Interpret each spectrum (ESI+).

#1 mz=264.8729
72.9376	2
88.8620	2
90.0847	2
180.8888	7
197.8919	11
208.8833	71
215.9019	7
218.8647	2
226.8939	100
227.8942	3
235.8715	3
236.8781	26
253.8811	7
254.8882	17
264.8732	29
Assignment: Likely inorganic or metal-containing ion. (p = 0.80). Eluted at 12.4 min.

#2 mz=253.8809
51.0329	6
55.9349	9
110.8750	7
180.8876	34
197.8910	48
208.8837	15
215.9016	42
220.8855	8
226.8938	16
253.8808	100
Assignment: Likely inorganic or metal-containing ion. (p = 0.80). Eluted at 12.3 min.

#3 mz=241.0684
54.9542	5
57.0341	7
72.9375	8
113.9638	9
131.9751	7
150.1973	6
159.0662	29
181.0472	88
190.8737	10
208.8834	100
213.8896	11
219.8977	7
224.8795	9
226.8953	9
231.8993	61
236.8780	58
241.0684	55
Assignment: Composition C9H14NaO6+; not identified further. Some main peaks are unassigned, so the spectrum may be mixed. Eluted at 12.2 min.

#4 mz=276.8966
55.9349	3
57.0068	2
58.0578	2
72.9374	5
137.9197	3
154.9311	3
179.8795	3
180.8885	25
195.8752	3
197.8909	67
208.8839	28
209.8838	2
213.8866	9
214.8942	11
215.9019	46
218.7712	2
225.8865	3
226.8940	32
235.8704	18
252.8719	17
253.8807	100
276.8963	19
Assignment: Likely inorganic or metal-containing ion. (p = 0.80). Eluted at 12.4 min.

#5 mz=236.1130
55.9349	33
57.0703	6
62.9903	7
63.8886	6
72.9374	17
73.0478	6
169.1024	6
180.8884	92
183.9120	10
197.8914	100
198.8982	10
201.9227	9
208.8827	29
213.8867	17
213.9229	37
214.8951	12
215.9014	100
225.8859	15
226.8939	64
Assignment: Likely inorganic or metal-containing ion. (p = 0.80). Eluted at 12.3 min.

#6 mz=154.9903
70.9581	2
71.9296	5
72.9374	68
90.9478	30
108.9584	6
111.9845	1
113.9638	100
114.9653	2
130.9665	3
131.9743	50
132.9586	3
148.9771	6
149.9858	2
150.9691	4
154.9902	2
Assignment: Likely inorganic or metal-containing ion. (p = 0.80). Eluted at 12.3 min.

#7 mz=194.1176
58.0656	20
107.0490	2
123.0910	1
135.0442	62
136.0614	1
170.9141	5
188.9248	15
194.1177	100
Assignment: [M]+ of C11H16NO2; a weak lead is (4-carboxyphenyl)methyl-trimethylazanium, C[N+](C)(C)Cc1ccc(C(=O)O)cc1 or something close to it. (p = 0.52). Eluted at 12.3 min.
Ranked candidates for C11H16NO2 [M]+: (4-carboxyphenyl)methyl-trimethylazanium, C[N+](C)(C)Cc1ccc(C(=O)O)cc1 0.39; (3-carboxyphenyl)methyl-trimethylazanium, C[N+](C)(C)Cc1cccc(C(=O)O)c1 0.03; something else 0.58
Peak assignments: 194.1177 = C11H16NO2+ (precursor); 135.0442 = C8H7O2+; 58.0656 = C3H8N+

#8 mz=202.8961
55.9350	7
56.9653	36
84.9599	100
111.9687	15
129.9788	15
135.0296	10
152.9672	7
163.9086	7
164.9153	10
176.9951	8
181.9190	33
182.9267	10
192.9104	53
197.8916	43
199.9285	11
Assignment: Likely inorganic or metal-containing ion. (p = 0.80). Eluted at 12.1 min.

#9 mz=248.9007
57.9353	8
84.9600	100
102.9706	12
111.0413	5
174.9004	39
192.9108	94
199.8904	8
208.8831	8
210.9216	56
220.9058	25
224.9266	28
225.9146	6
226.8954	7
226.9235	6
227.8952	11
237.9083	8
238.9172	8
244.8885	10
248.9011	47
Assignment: Likely inorganic or metal-containing ion. (p = 0.80). Eluted at 12.5 min.

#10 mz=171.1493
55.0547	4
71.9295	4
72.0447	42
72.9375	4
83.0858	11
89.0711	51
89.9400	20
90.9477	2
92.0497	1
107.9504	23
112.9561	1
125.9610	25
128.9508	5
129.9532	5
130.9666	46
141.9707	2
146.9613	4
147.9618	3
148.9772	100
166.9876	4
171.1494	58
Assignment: Tentative composition C9H19N2O+. Some main peaks are unassigned, so the spectrum may be mixed. Eluted at 12.3 min.

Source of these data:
Sample origin: Mus musculus
Instrument: Q Exactive
Preparation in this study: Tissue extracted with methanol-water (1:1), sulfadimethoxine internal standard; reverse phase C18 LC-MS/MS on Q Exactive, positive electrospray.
Run details: method: reverse phase C18, positive ESI, Q Exactive; extract: methanol-water (1:1); material: esophagus
Project: ABX 3D Mouse Plates 1-16
Accession: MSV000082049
